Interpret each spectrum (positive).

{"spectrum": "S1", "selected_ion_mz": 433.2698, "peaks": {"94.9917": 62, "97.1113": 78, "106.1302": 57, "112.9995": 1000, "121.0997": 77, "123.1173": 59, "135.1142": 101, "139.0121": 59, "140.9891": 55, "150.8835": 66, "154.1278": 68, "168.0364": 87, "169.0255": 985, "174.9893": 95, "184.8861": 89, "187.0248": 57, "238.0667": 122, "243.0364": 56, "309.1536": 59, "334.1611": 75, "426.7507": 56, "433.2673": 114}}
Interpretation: Tentative composition C22H42O6P+. Confidence 0.80. Retention time: 10.6 min.
Peak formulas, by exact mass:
  433.2673 = C22H42O6P+ (precursor)
  169.0255 = C4H10O5P+
  123.1173 = C9H15+
  121.0997 = C9H13+
  112.9995 = CH6O4P+
Possible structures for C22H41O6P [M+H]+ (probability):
  CCCCCCCCC=CCCCCCCCC(=O)OCC1COP(=O)(OC)O1, p=0.34
  something else, p=0.66

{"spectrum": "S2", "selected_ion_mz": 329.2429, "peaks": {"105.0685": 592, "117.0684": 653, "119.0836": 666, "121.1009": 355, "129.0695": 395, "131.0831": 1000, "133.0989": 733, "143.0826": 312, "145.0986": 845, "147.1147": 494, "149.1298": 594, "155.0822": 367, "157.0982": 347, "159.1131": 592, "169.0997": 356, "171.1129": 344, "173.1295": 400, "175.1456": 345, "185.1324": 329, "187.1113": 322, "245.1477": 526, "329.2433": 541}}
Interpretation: Tentative composition C20H34NaO2+. A better scan would help confirm this. Confidence 0.67. Retention time: 10.9 min.
Peak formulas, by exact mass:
  329.2433 = C20H34NaO2+ (precursor)
  129.0695 = C10H9+
  121.1009 = C9H13+

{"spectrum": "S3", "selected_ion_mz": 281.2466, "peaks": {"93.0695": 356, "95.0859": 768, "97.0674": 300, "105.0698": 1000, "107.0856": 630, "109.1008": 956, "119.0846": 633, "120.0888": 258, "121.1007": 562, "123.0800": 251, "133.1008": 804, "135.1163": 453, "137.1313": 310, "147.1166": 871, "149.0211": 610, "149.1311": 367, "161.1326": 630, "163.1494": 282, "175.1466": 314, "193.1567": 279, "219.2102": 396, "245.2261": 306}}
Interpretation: C18H33O2+; most likely C18H32O2 as [M+H]+. No structure assigned. Confidence 0.77. Retention time: 11.0 min.
Peak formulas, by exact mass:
  245.2261 = C18H29+ loss of 2 H2O
  219.2102 = C16H27+ loss of C2H6O2
  193.1567 = C13H21O+ loss of C5H12O
  149.1311 = C11H17+ loss of C7H16O2
  147.1166 = C11H15+ loss of C7H18O2
  137.1313 = C10H17+ loss of C8H16O2
  135.1163 = C10H15+ loss of C8H18O2
  133.1008 = C10H13+ loss of C8H20O2
  123.0800 = C8H11O+ loss of C10H22O
  121.1007 = C9H13+ loss of C9H20O2
  119.0846 = C9H11+ loss of C9H22O2
  109.1008 = C8H13+ loss of C10H20O2
  107.0856 = C8H11+ loss of C10H22O2
  105.0698 = C8H9+ loss of C10H24O2
  95.0859 = C7H11+ loss of C11H22O2
  93.0695 = C7H9+ loss of C11H24O2

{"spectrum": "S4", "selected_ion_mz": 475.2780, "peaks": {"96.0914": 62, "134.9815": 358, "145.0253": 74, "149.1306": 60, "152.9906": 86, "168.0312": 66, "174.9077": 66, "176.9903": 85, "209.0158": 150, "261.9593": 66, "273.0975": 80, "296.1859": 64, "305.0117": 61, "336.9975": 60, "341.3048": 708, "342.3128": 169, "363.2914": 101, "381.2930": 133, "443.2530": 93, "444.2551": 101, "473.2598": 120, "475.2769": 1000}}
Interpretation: [M+Na]+ of C22H45O7P; a weak lead is CCCCCCCCCCCCCCCCCC(=O)OCC(O)COP(=O)(O)OC or something close to it. Likely class: Glycerophospholipids. Confidence 0.67. Retention time: 11.0 min.
Peak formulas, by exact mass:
  475.2769 = C22H45NaO7P+ (precursor)
  443.2530 = C21H41NaO6P+ loss of CH4O
  341.3048 = C21H41O3+ loss of CH4NaO4P
  176.9903 = C3H7NaO5P+
  152.9906 = CH7NaO5P+
  134.9815 = CH5NaO4P+
Possible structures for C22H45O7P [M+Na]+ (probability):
  CCCCCCCCCCCCCCCCCC(=O)OCC(O)COP(=O)(O)OC, p=0.67
  CCCCCCCCCCCCCCCCCC(=O)OC(CO)COP(=O)(O)OC (in silico), p=0.03
  something else, p=0.30

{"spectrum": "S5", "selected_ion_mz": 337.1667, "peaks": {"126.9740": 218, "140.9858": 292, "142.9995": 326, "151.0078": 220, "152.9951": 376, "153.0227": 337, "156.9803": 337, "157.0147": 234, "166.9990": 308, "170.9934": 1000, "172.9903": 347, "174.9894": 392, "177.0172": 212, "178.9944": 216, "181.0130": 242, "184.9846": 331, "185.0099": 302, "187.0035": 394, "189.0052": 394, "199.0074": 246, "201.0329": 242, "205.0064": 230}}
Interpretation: Reads as metal adduct ion. A better scan would help confirm this. Confidence 0.68. Retention time: 11.0 min.

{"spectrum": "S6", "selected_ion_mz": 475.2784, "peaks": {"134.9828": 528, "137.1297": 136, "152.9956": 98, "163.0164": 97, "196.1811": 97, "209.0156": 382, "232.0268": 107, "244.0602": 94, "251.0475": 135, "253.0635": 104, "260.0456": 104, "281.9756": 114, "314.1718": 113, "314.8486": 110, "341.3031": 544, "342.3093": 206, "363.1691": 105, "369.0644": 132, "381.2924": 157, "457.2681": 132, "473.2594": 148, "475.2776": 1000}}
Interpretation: [M+Na]+ of C22H45O7P; a weak lead is CCCCCCCCCCCCCCCCCC(=O)OCC(O)COP(=O)(O)OC or something close to it. Retention time: 11.1 min.

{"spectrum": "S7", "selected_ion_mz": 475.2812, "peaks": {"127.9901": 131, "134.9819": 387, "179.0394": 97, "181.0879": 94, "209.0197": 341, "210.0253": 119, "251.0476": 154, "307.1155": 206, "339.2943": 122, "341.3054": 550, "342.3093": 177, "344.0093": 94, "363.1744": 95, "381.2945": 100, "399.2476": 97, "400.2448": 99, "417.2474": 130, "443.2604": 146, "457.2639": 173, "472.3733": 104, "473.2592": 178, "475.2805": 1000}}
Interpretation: Tentative composition C22H45NaO7P+. A better scan would help confirm this. Retention time: 11.1 min.

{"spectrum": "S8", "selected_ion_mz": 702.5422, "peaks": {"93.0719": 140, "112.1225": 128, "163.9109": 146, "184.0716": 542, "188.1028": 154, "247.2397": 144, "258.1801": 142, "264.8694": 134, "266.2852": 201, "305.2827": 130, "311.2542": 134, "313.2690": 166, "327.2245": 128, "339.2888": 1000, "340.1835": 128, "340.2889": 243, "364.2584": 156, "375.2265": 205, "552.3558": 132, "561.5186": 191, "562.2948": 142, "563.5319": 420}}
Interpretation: Tentative composition C39H77NO7P+. Likely class: Glycerophospholipids. Confidence 0.78. Retention time: 11.2 min.
Peak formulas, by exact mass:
  561.5186 = C37H69O3+ loss of C2H8NO4P
  375.2265 = C19H36O5P+
  364.2584 = C18H39NO4P+
  339.2888 = C21H39O3+
  305.2827 = C21H37O+
  266.2852 = C18H36N+
  247.2397 = C18H31+
  184.0716 = C5H15NO4P+

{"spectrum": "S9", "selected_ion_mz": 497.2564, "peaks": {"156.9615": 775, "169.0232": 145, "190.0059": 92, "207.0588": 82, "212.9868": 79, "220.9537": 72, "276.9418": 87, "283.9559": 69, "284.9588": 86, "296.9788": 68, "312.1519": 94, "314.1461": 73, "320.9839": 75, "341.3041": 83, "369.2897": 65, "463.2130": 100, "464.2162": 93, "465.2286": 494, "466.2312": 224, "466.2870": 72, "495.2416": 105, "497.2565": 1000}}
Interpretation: Precursor loses CH4O to 465.2286. Low-mass fragments fit 169.0232 C6H5N2O4+. Formula: undetermined. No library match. Retention time: 11.3 min.

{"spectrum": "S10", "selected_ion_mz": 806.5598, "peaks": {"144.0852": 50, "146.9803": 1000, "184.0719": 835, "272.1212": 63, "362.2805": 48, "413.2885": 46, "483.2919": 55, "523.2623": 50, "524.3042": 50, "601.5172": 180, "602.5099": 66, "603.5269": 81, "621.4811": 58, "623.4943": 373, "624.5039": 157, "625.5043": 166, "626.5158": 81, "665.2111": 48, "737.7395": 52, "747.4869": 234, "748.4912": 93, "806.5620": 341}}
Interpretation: Tentative composition C42H81NO11P+. A better scan would help confirm this. Confidence 0.53. Retention time: 11.6 min.
Peak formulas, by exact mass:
  626.5158 = C40H68NO4+ loss of C2H13O7P
  602.5099 = C38H68NO4+
  601.5172 = C39H69O4+
  523.2623 = C24H44O10P+
  483.2919 = C26H43O8+
  413.2885 = C23H41O6+
  184.0719 = C5H15NO4P+

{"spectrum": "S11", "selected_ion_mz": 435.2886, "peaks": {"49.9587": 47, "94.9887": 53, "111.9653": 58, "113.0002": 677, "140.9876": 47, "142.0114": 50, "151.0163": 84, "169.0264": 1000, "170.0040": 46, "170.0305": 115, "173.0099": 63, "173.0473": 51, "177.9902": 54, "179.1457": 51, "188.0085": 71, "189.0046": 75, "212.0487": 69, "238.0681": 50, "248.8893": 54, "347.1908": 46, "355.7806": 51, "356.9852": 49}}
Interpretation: Tentative composition C22H44O6P+. A better scan would help confirm this. Confidence 0.77. Retention time: 11.7 min.
Peak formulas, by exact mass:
  169.0264 = C4H10O5P+
  113.0002 = CH6O4P+
  94.9887 = CH4O3P+

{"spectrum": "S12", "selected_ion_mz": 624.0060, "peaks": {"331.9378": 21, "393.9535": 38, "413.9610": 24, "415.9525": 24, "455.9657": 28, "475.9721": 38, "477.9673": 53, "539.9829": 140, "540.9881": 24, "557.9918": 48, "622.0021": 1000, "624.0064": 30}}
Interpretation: Reads as inorganic or metal-containing ion. Confidence 0.80. Retention time: 11.8 min.

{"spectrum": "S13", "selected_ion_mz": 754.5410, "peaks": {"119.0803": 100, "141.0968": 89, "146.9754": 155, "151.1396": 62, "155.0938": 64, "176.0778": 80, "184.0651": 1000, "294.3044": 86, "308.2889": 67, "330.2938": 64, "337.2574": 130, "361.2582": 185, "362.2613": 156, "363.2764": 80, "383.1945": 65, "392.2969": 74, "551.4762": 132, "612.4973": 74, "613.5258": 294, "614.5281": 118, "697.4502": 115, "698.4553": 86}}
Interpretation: Precursor loses C2H8NO4P to 613.5258. Low-mass fragments fit 119.0803 C4H11N2O2+. Formula: undetermined. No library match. Retention time: 11.9 min.

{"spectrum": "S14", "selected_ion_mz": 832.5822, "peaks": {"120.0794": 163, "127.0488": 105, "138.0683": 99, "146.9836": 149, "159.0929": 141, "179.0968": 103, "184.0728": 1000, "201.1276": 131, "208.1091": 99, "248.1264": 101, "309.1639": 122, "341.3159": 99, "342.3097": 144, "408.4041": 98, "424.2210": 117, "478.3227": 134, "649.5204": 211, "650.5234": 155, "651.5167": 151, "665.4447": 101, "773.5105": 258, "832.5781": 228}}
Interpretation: C48H83NO8P+; most likely C48H82NO8P as [M+H]+. No structure assigned. Confidence 0.76. Retention time: 12.0 min.
Peak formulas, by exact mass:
  832.5781 = C48H83NO8P+ (precursor)
  773.5105 = C45H74O8P+ loss of C3H9N
  309.1639 = C24H21+
  248.1264 = C14H18NO3+
  208.1091 = C8H19NO3P+
  201.1276 = C14H17O+
  184.0728 = C5H15NO4P+
  146.9836 = C4H4O4P+
  120.0794 = C8H10N+

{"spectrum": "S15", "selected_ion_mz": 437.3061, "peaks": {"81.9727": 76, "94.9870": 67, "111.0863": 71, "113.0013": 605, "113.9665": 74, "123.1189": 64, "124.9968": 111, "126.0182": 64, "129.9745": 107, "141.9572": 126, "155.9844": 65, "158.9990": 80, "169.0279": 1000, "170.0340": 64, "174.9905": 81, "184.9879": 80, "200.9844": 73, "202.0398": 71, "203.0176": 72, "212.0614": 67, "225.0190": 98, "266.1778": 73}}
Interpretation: Low-mass fragments fit 126.0182 C5H4NO3+. Formula: undetermined. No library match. Retention time: 12.1 min.

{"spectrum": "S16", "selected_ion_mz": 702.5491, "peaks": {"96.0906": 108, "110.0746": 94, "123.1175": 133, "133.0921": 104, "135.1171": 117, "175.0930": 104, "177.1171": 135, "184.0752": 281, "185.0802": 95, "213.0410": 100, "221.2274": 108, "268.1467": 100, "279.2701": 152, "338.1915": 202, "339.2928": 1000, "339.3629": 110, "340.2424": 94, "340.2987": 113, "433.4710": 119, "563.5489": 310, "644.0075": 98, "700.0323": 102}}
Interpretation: Low-mass fragments fit 135.1171 C10H15+, 123.1175 C9H15+. Formula: undetermined. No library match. Retention time: 12.1 min.

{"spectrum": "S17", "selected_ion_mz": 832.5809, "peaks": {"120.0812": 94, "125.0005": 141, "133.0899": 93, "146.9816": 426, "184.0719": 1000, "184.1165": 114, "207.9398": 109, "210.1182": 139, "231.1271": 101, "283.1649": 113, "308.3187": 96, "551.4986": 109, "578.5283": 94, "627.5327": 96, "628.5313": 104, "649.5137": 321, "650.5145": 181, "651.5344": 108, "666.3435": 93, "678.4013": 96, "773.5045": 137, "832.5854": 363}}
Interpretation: Probably PC 40:7, C48H82NO8P, as [M+H]+. Confidence 0.76. Retention time: 12.1 min.
Peak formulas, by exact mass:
  832.5854 = C48H83NO8P+ (precursor)
  773.5045 = C45H74O8P+ loss of C3H9N
  628.5313 = C40H70NO4+
  627.5327 = C41H71O4+
  551.4986 = C35H67O4+
  283.1649 = C12H28O5P+
  184.0719 = C5H15NO4P+
  125.0005 = C2H6O4P+
  120.0812 = C8H10N+

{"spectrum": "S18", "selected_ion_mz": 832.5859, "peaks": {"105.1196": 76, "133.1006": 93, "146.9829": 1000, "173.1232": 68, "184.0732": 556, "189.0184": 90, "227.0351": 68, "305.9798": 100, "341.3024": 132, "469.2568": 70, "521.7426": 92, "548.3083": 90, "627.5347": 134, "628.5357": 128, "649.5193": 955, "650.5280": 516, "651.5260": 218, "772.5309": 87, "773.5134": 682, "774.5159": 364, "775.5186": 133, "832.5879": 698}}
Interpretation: Tentative composition C46H84NNaO8P+. Likely class: Glycerophospholipids. Confidence 0.61. Retention time: 12.2 min.
Peak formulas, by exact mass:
  832.5879 = C46H84NNaO8P+ (precursor)
  773.5134 = C43H75NaO8P+ loss of C3H9N
  548.3083 = C28H48NNaO6P+
  341.3024 = C21H41O3+
  146.9829 = C4H4O4P+
  133.1006 = C10H13+

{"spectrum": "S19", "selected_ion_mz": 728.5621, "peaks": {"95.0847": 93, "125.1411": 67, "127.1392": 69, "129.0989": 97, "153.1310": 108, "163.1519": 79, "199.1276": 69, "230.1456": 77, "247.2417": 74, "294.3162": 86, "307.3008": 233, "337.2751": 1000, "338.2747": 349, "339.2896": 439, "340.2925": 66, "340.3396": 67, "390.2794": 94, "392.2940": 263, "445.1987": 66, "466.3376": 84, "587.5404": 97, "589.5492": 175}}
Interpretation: C41H79NO7P+; most likely C41H78NO7P as [M+H]+. No structure assigned. Likely class: Glycerophospholipids. Confidence 0.80. Retention time: 12.2 min.
Peak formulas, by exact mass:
  587.5404 = C39H71O3+ loss of C2H8NO4P
  390.2794 = C27H36NO+
  339.2896 = C21H39O3+
  307.3008 = C21H39O+
  294.3162 = C20H40N+
  247.2417 = C18H31+
  95.0847 = C7H11+

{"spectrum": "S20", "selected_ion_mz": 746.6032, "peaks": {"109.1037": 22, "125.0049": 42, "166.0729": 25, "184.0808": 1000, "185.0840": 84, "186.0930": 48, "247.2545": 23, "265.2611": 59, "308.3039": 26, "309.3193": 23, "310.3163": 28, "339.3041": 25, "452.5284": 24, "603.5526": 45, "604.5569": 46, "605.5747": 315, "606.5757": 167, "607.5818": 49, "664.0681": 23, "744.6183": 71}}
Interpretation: Tentative composition C42H85NO7P+. A better scan would help confirm this. Retention time: 12.4 min.

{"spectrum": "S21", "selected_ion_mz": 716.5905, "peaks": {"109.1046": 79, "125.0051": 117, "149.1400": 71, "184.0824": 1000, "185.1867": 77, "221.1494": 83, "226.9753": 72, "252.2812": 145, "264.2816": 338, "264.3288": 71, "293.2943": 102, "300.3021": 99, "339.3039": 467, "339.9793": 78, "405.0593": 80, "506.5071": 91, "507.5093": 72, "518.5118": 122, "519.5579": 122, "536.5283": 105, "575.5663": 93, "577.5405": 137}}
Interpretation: Precursor loses C6H12O6 to 536.5283. Low-mass fragments fit 149.1400 C5H17N4O+. Formula: undetermined. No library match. Retention time: 12.6 min.

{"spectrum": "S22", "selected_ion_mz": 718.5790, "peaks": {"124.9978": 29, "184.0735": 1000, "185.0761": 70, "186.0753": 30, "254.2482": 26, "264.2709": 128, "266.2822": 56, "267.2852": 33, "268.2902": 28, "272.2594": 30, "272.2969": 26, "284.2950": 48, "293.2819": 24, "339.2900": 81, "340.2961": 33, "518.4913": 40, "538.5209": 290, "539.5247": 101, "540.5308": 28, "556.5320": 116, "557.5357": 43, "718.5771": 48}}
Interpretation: Formula: undetermined. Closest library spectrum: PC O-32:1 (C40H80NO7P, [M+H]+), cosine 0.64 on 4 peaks; too weak to name it. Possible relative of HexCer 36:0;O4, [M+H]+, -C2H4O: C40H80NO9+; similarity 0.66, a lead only. Retention time: 13.0 min.

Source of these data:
Source: Homo sapiens
Mass spectrometer: maXis
Method: aqueous extract, maXis
Material: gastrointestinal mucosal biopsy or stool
Project: Human dataset
Keywords: Human, Gastrointestinal tract
